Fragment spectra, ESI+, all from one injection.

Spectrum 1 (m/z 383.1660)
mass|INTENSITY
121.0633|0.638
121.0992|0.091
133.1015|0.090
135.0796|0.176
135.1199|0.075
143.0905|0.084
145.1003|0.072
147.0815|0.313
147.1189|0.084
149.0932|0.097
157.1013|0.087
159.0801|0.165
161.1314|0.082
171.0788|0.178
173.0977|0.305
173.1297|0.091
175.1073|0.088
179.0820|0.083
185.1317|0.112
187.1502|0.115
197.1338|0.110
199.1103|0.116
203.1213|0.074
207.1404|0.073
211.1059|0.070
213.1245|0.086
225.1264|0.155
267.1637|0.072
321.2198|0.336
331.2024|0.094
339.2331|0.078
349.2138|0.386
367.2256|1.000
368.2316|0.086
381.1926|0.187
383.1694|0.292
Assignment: Likely formula C17H28O8 ([M+Na]+, ion C17H28NaO8+). Observed at 4.6 min.

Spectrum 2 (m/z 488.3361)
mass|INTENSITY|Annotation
159.0681|0.047|
161.1337|0.022|
172.0760|0.027|
178.1220|0.022|
244.1689|1.000|C16H22NO+
245.1730|0.169|
246.1776|0.021|
271.2019|0.094|
272.2090|0.020|
381.2785|0.050|C26H37O2+
410.3071|0.033|
428.3174|0.153|
429.3154|0.056|
470.3287|0.028|
488.3368|0.299|C29H46NO5+ (precursor)
Assignment: Best ion formula, uncertain: C29H46NO5+. A better scan would help confirm this. Observed at 4.6 min.

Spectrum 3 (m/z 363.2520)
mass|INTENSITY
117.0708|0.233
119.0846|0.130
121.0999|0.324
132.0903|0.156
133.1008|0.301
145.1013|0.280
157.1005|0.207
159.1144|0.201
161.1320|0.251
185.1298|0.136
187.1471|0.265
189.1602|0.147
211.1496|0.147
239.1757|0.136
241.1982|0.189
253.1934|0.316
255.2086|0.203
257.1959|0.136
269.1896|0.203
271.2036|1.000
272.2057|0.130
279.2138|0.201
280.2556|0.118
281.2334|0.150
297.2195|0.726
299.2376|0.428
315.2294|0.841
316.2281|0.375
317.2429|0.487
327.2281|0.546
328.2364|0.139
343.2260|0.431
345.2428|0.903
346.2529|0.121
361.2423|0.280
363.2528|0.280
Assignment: Ion formula C22H35O4+; adduct and structure open. Observed at 4.7 min.

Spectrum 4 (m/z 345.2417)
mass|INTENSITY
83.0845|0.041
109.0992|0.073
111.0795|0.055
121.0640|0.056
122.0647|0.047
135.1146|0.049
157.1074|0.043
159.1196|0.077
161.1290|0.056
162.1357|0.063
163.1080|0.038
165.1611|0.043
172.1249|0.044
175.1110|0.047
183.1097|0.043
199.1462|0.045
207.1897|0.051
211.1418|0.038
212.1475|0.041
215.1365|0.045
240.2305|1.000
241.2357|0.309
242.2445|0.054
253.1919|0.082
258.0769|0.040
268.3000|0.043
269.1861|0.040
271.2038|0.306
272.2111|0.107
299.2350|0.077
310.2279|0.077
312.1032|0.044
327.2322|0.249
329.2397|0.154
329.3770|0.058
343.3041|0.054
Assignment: Ion formula C22H33O3+; adduct and structure open. Much of the strong signal is not assigned to this ion. Observed at 4.7 min.

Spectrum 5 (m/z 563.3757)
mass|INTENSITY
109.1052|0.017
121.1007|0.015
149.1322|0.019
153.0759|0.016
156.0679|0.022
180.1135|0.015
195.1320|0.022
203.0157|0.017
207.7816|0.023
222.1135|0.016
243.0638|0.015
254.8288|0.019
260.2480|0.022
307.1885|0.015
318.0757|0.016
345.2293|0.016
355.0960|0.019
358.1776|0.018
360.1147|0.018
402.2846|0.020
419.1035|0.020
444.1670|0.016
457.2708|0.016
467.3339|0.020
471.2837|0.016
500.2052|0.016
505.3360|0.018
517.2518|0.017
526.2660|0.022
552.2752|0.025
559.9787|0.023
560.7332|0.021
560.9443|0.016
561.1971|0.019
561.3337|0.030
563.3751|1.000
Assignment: Best ion formula, uncertain: C27H56NaO10+. This ion alone may not settle the call. Observed at 4.7 min.

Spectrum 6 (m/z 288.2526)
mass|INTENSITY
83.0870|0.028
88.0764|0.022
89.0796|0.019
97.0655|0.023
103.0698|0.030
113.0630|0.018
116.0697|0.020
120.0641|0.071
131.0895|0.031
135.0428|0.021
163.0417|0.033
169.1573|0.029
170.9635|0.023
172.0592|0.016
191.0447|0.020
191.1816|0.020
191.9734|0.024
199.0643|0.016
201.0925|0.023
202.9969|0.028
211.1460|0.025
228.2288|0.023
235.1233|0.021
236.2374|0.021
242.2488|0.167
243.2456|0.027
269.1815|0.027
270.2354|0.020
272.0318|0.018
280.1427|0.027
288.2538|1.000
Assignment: Ion formula C16H34NO3+; adduct and structure open. Observed at 4.7 min.

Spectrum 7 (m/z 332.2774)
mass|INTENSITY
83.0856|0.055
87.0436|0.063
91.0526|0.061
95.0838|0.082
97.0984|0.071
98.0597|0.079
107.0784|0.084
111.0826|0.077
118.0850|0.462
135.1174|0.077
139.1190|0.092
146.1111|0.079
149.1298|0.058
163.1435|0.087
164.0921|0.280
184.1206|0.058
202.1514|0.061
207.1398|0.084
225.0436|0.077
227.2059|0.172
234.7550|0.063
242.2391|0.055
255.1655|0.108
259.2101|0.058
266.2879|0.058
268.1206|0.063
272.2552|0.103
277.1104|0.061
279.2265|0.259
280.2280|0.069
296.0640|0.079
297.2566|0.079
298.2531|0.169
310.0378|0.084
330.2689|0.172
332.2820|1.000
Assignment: Precursor loses C2H4O2 to 272.2552. Low-mass fragments fit 98.0597 C5H8NO+, 87.0436 C4H7O2+, 83.0856 C6H11+. Observed at 4.7 min.

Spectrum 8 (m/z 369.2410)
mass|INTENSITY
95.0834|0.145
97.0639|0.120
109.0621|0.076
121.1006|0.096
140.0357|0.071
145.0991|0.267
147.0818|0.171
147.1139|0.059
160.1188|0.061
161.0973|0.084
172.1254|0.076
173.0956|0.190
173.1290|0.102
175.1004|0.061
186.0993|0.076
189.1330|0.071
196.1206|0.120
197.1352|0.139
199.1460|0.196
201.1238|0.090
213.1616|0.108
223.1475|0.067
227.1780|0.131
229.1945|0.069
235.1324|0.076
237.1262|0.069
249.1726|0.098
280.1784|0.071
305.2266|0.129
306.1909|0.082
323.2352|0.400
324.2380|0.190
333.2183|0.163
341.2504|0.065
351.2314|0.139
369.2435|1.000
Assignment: Precursor loses 2 H2O to 333.2183, CH2O2 to 323.2352. Low-mass fragments fit 121.1006 C9H13+. Observed at 4.7 min.

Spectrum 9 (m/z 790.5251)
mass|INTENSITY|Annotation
123.0811|0.023|
181.1081|0.023|
187.1090|0.044|
211.1732|0.030|
223.1470|0.026|
227.1852|0.025|
229.1179|0.023|
245.1515|0.028|
247.1716|0.030|
255.1769|0.037|
296.1182|0.030|
323.2346|0.193|C23H31O+
324.2422|0.024|
325.2446|0.027|
333.2205|0.053|C24H29O+
351.2359|0.061|C17H35O7+
352.2346|0.033|
369.2396|0.318|C24H33O3+
370.2330|0.042|
371.2531|0.036|
387.2036|0.079|
387.2518|1.000|C24H35O4+
388.2599|0.156|C24H36O4+•
389.2561|0.066|
391.2179|0.030|
404.2796|0.145|C24H38NO4+
405.2861|0.107|C24H39NO4+•
407.2213|0.029|
409.2349|0.833|C26H33O4+
411.2476|0.025|
427.2476|0.032|
433.2593|0.025|
451.2307|0.030|
497.2396|0.026|
646.7396|0.024|
773.5038|0.030|
Assignment: Best ion formula, uncertain: C48H72NO8+. This ion alone may not settle the call. Observed at 4.7 min.

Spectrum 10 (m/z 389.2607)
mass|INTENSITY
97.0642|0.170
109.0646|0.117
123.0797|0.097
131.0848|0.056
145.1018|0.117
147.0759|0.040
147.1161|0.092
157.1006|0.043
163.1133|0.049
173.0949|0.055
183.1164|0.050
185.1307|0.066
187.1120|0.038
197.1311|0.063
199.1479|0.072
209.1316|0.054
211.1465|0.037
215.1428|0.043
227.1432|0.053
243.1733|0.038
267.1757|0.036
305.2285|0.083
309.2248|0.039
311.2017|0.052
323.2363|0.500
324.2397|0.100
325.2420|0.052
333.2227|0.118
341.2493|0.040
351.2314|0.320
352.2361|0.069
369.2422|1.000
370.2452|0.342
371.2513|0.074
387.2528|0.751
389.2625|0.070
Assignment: Low-mass fragments fit 147.1161 C11H15+, 131.0848 C10H11+, 109.0646 C7H9O+. Observed at 4.8 min.

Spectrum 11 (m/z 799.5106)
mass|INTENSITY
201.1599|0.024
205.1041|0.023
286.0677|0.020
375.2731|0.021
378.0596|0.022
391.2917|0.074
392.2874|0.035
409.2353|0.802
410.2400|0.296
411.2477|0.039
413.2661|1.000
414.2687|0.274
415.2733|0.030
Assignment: Best ion formula, uncertain: C48H72NaO8+. Class: Steroids and steroid derivatives. Observed at 4.8 min.

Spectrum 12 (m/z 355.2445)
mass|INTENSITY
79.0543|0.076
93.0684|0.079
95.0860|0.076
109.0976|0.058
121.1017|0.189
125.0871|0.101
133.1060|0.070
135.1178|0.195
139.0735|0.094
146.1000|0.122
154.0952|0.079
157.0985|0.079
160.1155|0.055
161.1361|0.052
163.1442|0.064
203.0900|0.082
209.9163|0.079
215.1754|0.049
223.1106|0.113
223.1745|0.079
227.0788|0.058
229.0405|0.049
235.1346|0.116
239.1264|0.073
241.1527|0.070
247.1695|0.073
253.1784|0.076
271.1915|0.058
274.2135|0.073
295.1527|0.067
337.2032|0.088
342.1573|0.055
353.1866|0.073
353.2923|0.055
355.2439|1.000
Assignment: Best ion formula, uncertain: C18H36NaO5+. This ion alone may not settle the call. Observed at 4.8 min.

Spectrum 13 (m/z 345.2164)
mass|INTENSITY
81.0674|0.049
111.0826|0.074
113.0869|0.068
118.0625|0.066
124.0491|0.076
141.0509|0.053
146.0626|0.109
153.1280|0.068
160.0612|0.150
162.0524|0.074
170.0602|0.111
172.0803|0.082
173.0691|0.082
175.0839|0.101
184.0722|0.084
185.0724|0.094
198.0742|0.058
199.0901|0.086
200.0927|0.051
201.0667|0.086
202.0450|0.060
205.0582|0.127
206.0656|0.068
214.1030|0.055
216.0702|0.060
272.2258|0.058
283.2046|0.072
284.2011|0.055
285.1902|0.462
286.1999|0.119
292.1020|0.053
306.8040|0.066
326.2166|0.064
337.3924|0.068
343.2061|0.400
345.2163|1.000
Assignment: Best ion formula, uncertain: C20H29N2O3+. A better scan would help confirm this. Much of the strong signal is not assigned to this ion. Observed at 4.8 min.

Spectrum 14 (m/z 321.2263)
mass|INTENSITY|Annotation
80.0467|0.050|
93.0554|0.045|
153.0468|0.077|
170.1025|0.069|
171.1374|1.000|C10H19O2+ from *CCOC(=O)CCCCCCC
172.1410|0.167|
173.1452|0.085|
195.1088|0.045|
208.0929|0.087|
234.0712|0.087|
234.1367|0.077|
266.9765|0.048|
273.2196|0.082|
274.0909|0.082|
275.0529|0.087|
319.1476|0.058|
319.1774|0.087|
319.2985|0.116|
Assignment: Likely 2-[2-[2-(2-hydroxyethoxy)ethoxy]ethoxy]ethyl octanoate, CCCCCCCC(=O)OCCOCCOCCOCCO (C16H32O6, [M+H]+). A better scan would help confirm this. Observed at 4.8 min.
Possible structures for C16H32O6 [M+H]+ (probability): 0.74 2-[2-[2-(2-hydroxyethoxy)ethoxy]ethoxy]ethyl octanoate, CCCCCCCC(=O)OCCOCCOCCOCCO; 0.26 not listed

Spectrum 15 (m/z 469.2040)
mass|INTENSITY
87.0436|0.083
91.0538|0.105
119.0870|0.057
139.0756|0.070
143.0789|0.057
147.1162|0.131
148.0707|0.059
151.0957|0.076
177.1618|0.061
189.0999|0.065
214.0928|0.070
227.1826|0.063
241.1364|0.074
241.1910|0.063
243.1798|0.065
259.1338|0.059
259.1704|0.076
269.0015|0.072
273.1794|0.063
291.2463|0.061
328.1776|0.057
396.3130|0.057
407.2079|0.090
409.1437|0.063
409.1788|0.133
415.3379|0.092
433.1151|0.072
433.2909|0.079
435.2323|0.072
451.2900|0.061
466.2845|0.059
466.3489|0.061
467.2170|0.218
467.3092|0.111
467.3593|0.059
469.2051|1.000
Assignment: Best ion formula, uncertain: C21H34NaO10+. A better scan would help confirm this. Observed at 4.8 min.

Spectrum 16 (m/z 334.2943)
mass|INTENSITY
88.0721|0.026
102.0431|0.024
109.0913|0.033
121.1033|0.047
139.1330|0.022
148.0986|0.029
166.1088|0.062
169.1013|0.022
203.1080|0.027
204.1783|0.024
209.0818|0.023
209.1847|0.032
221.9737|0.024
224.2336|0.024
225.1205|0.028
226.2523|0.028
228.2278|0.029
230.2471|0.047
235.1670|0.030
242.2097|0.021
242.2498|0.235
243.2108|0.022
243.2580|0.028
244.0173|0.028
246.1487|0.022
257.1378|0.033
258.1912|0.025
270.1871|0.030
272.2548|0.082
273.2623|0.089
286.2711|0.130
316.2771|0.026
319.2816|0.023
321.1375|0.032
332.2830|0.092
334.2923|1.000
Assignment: Best ion formula, uncertain: C18H40NO4+. A better scan would help confirm this. Observed at 4.9 min.

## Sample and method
Organism or sample type: Homo sapiens
MS platform: maXis impact HD
Method: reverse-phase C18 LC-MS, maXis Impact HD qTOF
Material: stool (fecal swab)
Extract: 90% ethanol-water
Data set: American Gut Phase 1 - Metabolomics
Tags: human, stool, fecal, metabolome
